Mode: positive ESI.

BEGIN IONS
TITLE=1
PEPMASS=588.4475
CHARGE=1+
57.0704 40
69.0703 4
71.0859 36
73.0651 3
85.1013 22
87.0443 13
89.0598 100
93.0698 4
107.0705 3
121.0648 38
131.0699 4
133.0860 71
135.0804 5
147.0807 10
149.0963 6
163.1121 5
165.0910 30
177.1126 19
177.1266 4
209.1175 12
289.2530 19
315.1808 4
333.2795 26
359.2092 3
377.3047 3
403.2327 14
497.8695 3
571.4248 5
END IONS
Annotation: [M+NH4]+ of C32H58O8; a weak lead is CCCCCCCCCCCCc1ccc(OCCOCCOCCOCCOCCOCCOCCO)cc1 or something close to it. Confidence 0.52. RT 380 s.
Fragment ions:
57.0704 C4H9+
69.0703 C5H9+
71.0859 C5H11+
85.1013 C6H13+
87.0443 C4H7O2+
93.0698 C7H9+
121.0648 C8H9O+
131.0699 C6H11O3+
135.0804 C9H11O+
147.0807 C10H11O+
149.0963 C10H13O+
163.1121 C11H15O+
165.0910 C10H13O2+
209.1175 C12H17O3+
289.2530 C20H33O+
403.2327 C20H35O8+ (C12H27N lost)
Chance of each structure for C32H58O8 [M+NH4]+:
CCCCCCCCCCCCc1ccc(OCCOCCOCCOCCOCCOCCOCCO)cc1, p=9%
CCCCCCCCCCC(C)c1ccc(OCCOCCOCCOCCOCCOCCOCCO)cc1 (in silico), p=3%
other, p=88%

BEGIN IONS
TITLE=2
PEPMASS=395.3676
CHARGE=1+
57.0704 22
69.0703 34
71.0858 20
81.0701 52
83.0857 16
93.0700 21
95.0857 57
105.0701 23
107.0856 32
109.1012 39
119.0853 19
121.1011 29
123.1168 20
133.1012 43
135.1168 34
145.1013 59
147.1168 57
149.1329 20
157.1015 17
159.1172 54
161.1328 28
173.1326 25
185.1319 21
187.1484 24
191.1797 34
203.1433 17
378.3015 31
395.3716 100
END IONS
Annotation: Formula candidates: C29H47+ 0.85. Under C29H47+: main product ions: 191.1797 C14H23+, 187.1484 C14H19+, 185.1319 C14H17+, 173.1326 C13H17+, 161.1328 C12H17+, 159.1172 C12H15+, 157.1015 C12H13+, 149.1329 C11H17+, 147.1168 C11H15+, 145.1013 C11H13+, 135.1168 C10H15+, 133.1012 C10H13+, 123.1168 C9H15+, 121.1011 C9H13+, 119.0853 C9H11+, 109.1012 C8H13+, 107.0856 C8H11+, 105.0701 C8H9+, 95.0857 C7H11+, 93.0700 C7H9+, 83.0857 C6H11+, 81.0701 C6H9+, 71.0858 C5H11+, 69.0703 C5H9+, 57.0704 C4H9+. RT 382 s.

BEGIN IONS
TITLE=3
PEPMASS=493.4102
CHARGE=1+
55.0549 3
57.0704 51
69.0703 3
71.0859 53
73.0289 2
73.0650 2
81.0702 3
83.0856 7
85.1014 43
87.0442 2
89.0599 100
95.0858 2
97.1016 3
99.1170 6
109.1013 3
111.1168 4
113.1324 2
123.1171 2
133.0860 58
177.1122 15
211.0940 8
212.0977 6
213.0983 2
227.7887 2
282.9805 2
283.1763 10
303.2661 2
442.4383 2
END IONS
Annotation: [M+H]+ of C27H56O7; a weak lead is CCCCCCCCCCCCCCCOCCOCCOCCOCCOCCOCCO or something close to it. Confidence 0.54. RT 377 s.
Fragment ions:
57.0704 C4H9+
71.0859 C5H11+
83.0856 C6H11+
85.1014 C6H13+
99.1170 C7H15+
111.1168 C8H15+
283.1763 C12H27O7+
Chance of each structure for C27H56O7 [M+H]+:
CCCCCCCCCCCCCCCOCCOCCOCCOCCOCCOCCO, p=54%
other, p=46%

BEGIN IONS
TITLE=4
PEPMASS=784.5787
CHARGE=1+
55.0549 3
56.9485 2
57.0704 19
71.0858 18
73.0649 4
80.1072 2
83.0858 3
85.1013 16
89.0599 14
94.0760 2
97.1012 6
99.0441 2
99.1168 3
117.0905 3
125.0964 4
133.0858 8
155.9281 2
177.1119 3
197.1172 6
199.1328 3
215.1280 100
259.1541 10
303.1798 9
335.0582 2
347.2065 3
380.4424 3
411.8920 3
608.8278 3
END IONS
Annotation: Best ion formula, uncertain: C40H82NO13+. Confidence 0.50. RT 381 s.
Fragment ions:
57.0704 C4H9+
71.0858 C5H11+
85.1013 C6H13+
89.0599 C4H9O2+
97.1012 C7H13+
133.0858 C6H13O3+
197.1172 C11H17O3+
215.1280 C11H19O4+
259.1541 C13H23O5+
303.1798 C15H27O6+

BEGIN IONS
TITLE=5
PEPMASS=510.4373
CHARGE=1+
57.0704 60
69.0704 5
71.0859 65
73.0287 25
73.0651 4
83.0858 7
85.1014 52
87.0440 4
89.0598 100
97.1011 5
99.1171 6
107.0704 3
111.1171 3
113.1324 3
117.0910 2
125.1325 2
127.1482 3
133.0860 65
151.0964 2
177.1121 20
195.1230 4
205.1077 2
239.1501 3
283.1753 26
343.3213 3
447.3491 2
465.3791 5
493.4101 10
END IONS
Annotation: [M+NH4]+ of C27H56O7; a weak lead is CCCCCCCCCCCCCCCOCCOCCOCCOCCOCCOCCO or something close to it. Likely class: Organooxygen compounds. This scan alone may not settle the call. Confidence 0.52. RT 373 s.
Fragment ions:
57.0704 C4H9+
69.0704 C5H9+
71.0859 C5H11+
73.0287 C3H5O2+
83.0858 C6H11+
85.1014 C6H13+
87.0440 C4H7O2+
97.1011 C7H13+
99.1171 C7H15+
195.1230 C8H19O5+
283.1753 C12H27O7+
465.3791 C25H53O7+ (C2H7N lost)
493.4101 C27H57O7+ (NH3 lost)
Chance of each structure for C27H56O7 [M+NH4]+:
CCCCCCCCCCCCCCCOCCOCCOCCOCCOCCOCCO, p=32%
CCCCCCCCCCCCOCCOCCOCCOCCOCCOCCOC(C)C, p=5%
other, p=63%

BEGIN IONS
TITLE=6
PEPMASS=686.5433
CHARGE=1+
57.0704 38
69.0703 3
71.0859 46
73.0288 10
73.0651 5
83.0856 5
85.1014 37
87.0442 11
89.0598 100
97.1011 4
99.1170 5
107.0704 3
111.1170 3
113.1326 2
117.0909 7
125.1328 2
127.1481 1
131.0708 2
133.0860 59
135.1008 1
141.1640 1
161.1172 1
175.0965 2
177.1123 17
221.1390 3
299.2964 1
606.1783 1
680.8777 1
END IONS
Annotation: [M+NH4]+ of C35H72O11; a weak lead is CCCCCCCCCCCCCCCOCCOCCOCCOCCOCCOCCOCCOCCOCCOCCO or something close to it. Confidence 0.53. RT 372 s.
Fragment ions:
57.0704 C4H9+
71.0859 C5H11+
73.0288 C3H5O2+
73.0651 C4H9O+
83.0856 C6H11+
85.1014 C6H13+
87.0442 C4H7O2+
89.0598 C4H9O2+
97.1011 C7H13+
99.1170 C7H15+
117.0909 C6H13O2+
133.0860 C6H13O3+
177.1123 C8H17O4+
Chance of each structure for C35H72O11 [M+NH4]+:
CCCCCCCCCCCCCCCOCCOCCOCCOCCOCCOCCOCCOCCOCCOCCO, p=40%
other, p=60%

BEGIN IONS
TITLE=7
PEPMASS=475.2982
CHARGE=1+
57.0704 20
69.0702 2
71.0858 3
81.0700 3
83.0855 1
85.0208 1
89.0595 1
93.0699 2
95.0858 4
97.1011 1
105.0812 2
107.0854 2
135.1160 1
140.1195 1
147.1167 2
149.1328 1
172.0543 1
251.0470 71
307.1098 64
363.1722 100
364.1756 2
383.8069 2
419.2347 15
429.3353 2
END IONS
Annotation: Tentatively bis(2,4-ditert-butylphenyl) hydrogen phosphate, CC(C)(C)c1ccc(OP(=O)(O)Oc2ccc(C(C)(C)C)cc2C(C)(C)C)c(C(C)(C)C)c1 (C28H43O4P, [M+H]+). Confidence 0.58. RT 372 s.
Fragment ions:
57.0704 C4H9+
251.0470 C12H12O4P+
307.1098 C16H20O4P+ (C12H24 lost)
363.1722 C20H28O4P+ (C8H16 lost)
419.2347 C24H36O4P+ (C4H8 lost)
Chance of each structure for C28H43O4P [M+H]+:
bis(2,4-ditert-butylphenyl) hydrogen phosphate, CC(C)(C)c1ccc(OP(=O)(O)Oc2ccc(C(C)(C)C)cc2C(C)(C)C)c(C(C)(C)C)c1, p=58%
other, p=42%

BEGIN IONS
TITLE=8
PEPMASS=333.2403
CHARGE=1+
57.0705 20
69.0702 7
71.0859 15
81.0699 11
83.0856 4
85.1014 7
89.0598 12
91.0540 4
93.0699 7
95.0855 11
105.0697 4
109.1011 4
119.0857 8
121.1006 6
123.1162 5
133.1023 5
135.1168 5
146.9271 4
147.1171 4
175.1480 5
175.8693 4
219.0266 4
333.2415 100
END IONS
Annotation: Tentatively the lipid FA 18:2;O methyl ester (C19H34O3, [M+Na]+). Another ion of the same compound would help confirm this. Confidence 0.74. RT 383 s.
Fragment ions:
57.0705 C4H9+
69.0702 C5H9+
71.0859 C5H11+
81.0699 C6H9+
83.0856 C6H11+
85.1014 C6H13+
91.0540 C7H7+
93.0699 C7H9+
95.0855 C7H11+
105.0697 C8H9+
109.1011 C8H13+
119.0857 C9H11+
121.1006 C9H13+
123.1162 C9H15+
133.1023 C10H13+
135.1168 C10H15+ (C9H19NaO3 lost)
147.1171 C11H15+ (C8H19NaO3 lost)
175.1480 C13H19+ (C6H15NaO3 lost)
333.2415 precursor

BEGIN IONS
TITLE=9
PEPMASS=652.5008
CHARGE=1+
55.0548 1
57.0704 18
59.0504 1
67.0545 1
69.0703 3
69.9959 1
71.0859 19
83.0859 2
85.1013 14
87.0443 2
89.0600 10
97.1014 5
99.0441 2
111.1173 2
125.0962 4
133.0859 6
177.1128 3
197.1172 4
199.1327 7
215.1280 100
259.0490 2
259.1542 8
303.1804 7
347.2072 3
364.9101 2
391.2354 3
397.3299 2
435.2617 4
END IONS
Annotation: Best ion formula, uncertain: C34H70NO10+. Confidence 0.68. RT 384 s.
Fragment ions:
57.0704 C4H9+
71.0859 C5H11+
85.1013 C6H13+
97.1014 C7H13+
125.0962 C8H13O+
199.1327 C11H19O3+
215.1280 C11H19O4+
259.1542 C13H23O5+
303.1804 C15H27O6+

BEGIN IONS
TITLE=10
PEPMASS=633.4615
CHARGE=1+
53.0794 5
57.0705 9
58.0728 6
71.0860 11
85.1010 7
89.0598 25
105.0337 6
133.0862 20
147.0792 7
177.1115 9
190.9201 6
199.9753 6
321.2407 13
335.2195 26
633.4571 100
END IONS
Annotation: Low-mass fragments fit 133.0862 C6H13O3+, 89.0598 C4H9O2+, 85.1010 C6H13+, 71.0860 C5H11+. Often a marker: 133.0862 (polyethylene glycol unit), 89.0598 (polyethylene glycol unit); isomers are possible. RT 384 s.

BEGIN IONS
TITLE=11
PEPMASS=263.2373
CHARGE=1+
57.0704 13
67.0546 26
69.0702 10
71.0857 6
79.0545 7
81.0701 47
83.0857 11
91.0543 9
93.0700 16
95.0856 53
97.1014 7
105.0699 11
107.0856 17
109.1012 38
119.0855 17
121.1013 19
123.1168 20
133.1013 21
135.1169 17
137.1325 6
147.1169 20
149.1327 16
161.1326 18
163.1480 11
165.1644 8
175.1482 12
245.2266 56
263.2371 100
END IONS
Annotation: The ion is C18H31O+. Confidence 1.00. RT 386 s.
Fragment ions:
57.0704 C4H9+
67.0546 C5H7+ (C13H24O lost)
69.0702 C5H9+ (C13H22O lost)
71.0857 C5H11+ (C13H20O lost)
79.0545 C6H7+ (C12H24O lost)
81.0701 C6H9+ (C12H22O lost)
83.0857 C6H11+ (C12H20O lost)
91.0543 C7H7+ (C11H24O lost)
93.0700 C7H9+ (C11H22O lost)
95.0856 C7H11+ (C11H20O lost)
97.1014 C7H13+ (C11H18O lost)
105.0699 C8H9+ (C10H22O lost)
107.0856 C8H11+ (C10H20O lost)
109.1012 C8H13+ (C10H18O lost)
119.0855 C9H11+ (C9H20O lost)
121.1013 C9H13+ (C9H18O lost)
123.1168 C9H15+ (C9H16O lost)
133.1013 C10H13+ (C8H18O lost)
135.1169 C10H15+ (C8H16O lost)
137.1325 C10H17+ (C8H14O lost)
147.1169 C11H15+ (C7H16O lost)
149.1327 C11H17+ (C7H14O lost)
161.1326 C12H17+ (C6H14O lost)
163.1480 C12H19+ (C6H12O lost)
165.1644 C12H21+ (C6H10O lost)
175.1482 C13H19+ (C5H12O lost)
245.2266 C18H29+ (H2O lost)
263.2371 precursor

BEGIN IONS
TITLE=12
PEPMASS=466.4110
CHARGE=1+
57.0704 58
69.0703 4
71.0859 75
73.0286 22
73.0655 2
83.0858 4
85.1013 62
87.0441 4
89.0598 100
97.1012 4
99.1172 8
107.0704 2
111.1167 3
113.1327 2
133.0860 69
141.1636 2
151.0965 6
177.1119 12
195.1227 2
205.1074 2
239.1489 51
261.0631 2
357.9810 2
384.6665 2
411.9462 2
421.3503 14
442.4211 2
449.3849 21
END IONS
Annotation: [M+NH4]+ of C25H52O6; a weak lead is CCCCCCCCCCCCCCCOCCOCCOCCOCCOCCO or something close to it. Confidence 0.55. RT 375 s.
Fragment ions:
57.0704 C4H9+
71.0859 C5H11+
73.0286 C3H5O2+
83.0858 C6H11+
85.1013 C6H13+
87.0441 C4H7O2+
99.1172 C7H15+
151.0965 C6H15O4+
239.1489 C10H23O6+
449.3849 C25H53O6+ (NH3 lost)
Chance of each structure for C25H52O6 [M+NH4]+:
CCCCCCCCCCCCCCCOCCOCCOCCOCCOCCO, p=55%
other, p=45%

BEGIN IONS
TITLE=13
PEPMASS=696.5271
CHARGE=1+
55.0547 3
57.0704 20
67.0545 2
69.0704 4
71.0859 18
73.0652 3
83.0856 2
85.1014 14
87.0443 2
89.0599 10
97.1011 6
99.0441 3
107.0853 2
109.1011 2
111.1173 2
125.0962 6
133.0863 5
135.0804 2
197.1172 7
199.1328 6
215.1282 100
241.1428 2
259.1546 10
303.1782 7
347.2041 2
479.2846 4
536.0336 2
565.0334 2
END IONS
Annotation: Ion C36H74NO11+, likely [M+NH4]+ of C36H70O11; structure open. Confidence 0.79. RT 383 s.
Fragment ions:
57.0704 C4H9+
69.0704 C5H9+
71.0859 C5H11+
85.1014 C6H13+
89.0599 C4H9O2+
97.1011 C7H13+
125.0962 C8H13O+
133.0863 C6H13O3+
197.1172 C11H17O3+
199.1328 C11H19O3+
215.1282 C11H19O4+
259.1546 C13H23O5+
Chance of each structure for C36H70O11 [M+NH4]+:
CCCCCCCCCCCCCOCCOCCOCCOCCOCCOCCOCCOC(=O)CCCCCCCC(=O)O (in silico), p=12%
other, p=88%

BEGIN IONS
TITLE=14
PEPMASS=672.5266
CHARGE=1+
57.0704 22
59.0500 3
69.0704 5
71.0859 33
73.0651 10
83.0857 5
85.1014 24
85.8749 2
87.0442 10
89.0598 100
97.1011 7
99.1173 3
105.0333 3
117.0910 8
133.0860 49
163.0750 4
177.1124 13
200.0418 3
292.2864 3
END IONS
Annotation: [M+NH4]+ of C34H70O11; a weak lead is CCCCCCCCCCCCCCOCCOCCOCCOCCOCCOCCOCCOCCOCCOCCO or something close to it. Likely class: Organooxygen compounds. Confidence 0.60. RT 382 s.
Fragment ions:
57.0704 C4H9+
69.0704 C5H9+
71.0859 C5H11+
73.0651 C4H9O+
83.0857 C6H11+
85.1014 C6H13+
87.0442 C4H7O2+
89.0598 C4H9O2+
97.1011 C7H13+
117.0910 C6H13O2+
133.0860 C6H13O3+
163.0750 C10H11O2+
177.1124 C8H17O4+
Chance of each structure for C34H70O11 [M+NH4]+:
CCCCCCCCCCCCCCOCCOCCOCCOCCOCCOCCOCCOCCOCCOCCO, p=60%
other, p=40%

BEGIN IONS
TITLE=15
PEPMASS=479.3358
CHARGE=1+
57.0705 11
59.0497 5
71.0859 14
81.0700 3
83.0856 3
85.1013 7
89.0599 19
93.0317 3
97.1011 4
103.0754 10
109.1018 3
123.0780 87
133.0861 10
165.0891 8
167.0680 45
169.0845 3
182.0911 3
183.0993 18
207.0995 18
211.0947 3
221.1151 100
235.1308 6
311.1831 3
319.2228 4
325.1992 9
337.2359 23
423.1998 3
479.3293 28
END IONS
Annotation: Best ion formula, uncertain: C26H48NaO6+. This scan alone may not settle the call. Confidence 0.68. RT 377 s.
Fragment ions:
57.0705 C4H9+
59.0497 C3H7O+
71.0859 C5H11+
85.1013 C6H13+
103.0754 C5H11O2+
123.0780 C6H12NaO+
165.0891 C8H14NaO2+
167.0680 C7H12NaO3+
183.0993 C8H16NaO3+
207.0995 C10H16NaO3+
221.1151 C11H18NaO3+
235.1308 C12H20NaO3+
325.1992 C16H30NaO5+ (C10H18O lost)
337.2359 C18H34NaO4+ (C8H14O2 lost)
479.3293 precursor

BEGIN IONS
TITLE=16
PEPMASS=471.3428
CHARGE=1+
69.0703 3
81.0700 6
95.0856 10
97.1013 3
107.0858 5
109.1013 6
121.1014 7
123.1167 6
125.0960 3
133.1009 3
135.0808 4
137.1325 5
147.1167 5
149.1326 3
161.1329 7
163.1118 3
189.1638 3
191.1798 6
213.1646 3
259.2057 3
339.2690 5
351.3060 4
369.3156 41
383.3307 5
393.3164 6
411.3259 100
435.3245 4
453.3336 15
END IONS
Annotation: Best ion formula, uncertain: C28H48NaO4+. This scan alone may not settle the call. Confidence 0.79. RT 383 s.
Fragment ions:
81.0700 C6H9+
95.0856 C7H11+
107.0858 C8H11+
109.1013 C8H13+
121.1014 C9H13+
123.1167 C9H15+
137.1325 C10H17+
147.1167 C11H15+
161.1329 C12H17+
191.1798 C14H23+
351.3060 C26H39+ (C2H9NaO4 lost)
369.3156 C26H41O+ (C2H7NaO3 lost)
383.3307 C27H43O+ (CH5NaO3 lost)
393.3164 C28H41O+ (H7NaO3 lost)
411.3259 C28H43O2+ (H5NaO2 lost)
453.3336 C28H46NaO3+ (H2O lost)
Chance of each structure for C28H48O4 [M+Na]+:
Typhasterol, CC(C)C(C)C(O)C(O)C(C)C1CCC2C3CC(=O)C4CC(O)CCC4(C)C3CCC12C, p=14%
other, p=86%

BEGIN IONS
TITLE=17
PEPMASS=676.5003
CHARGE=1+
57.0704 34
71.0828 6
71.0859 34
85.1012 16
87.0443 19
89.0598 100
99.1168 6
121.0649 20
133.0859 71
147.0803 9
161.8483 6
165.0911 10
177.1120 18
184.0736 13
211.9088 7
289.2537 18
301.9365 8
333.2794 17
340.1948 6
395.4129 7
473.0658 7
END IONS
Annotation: [M+NH4]+ of C36H66O10; a weak lead is CCCCCCCCCCCCc1ccc(OCCOCCOCCOCCOCCOCCOCCOCCOCCO)cc1 or something close to it. Confidence 0.52. RT 381 s.
Fragment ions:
57.0704 C4H9+
71.0859 C5H11+
85.1012 C6H13+
87.0443 C4H7O2+
99.1168 C7H15+
121.0649 C8H9O+
147.0803 C10H11O+
165.0911 C10H13O2+
184.0736 C9H12O4+•
289.2537 C20H33O+
333.2794 C22H37O2+
Chance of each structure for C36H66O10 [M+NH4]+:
CCCCCCCCCCCCc1ccc(OCCOCCOCCOCCOCCOCCOCCOCCOCCO)cc1, p=31%
other, p=69%

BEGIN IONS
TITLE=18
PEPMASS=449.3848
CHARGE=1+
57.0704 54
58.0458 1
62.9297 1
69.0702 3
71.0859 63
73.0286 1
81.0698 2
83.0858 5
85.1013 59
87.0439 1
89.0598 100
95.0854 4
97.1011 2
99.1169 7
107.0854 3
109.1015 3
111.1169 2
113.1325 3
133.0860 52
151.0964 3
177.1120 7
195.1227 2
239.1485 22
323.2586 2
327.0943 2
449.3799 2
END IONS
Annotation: [M+H]+ of C25H52O6; a weak lead is CCCCCCCCCCCCCCCOCCOCCOCCOCCOCCO or something close to it. Confidence 0.63. RT 376 s.
Fragment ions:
57.0704 C4H9+
71.0859 C5H11+
83.0858 C6H11+
85.1013 C6H13+
99.1169 C7H15+
239.1485 C10H23O6+
449.3799 precursor
Chance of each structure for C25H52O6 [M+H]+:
CCCCCCCCCCCCCCCOCCOCCOCCOCCOCCO, p=63%
other, p=37%

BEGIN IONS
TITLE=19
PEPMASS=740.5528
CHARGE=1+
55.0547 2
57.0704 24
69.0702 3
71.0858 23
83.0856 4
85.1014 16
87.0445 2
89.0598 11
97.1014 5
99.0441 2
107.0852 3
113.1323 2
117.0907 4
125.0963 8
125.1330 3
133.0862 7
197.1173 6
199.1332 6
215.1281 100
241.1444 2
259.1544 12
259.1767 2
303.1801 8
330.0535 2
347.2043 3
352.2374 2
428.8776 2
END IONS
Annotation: Formula candidates: C38H78NO12+ 0.80. Under C38H78NO12+: peaks explained: 303.1801 C15H27O6+, 259.1544 C13H23O5+, 215.1281 C11H19O4+, 199.1332 C11H19O3+, 197.1173 C11H17O3+, 133.0862 C6H13O3+, 125.0963 C8H13O+, 97.1014 C7H13+, 89.0598 C4H9O2+, 85.1014 C6H13+, 83.0856 C6H11+, 71.0858 C5H11+, 57.0704 C4H9+. RT 382 s.

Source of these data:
Organism or sample type: Homo sapiens
Acquired on: Q Exactive
Method: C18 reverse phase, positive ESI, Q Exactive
Material: skin swab
Extract: ethanol-water (1:1)
Time: day 23
Treatment: bacteriophage therapy with antibiotics
Clinical group: Staphylococcus aureus device infection
Study: Bacteriophage
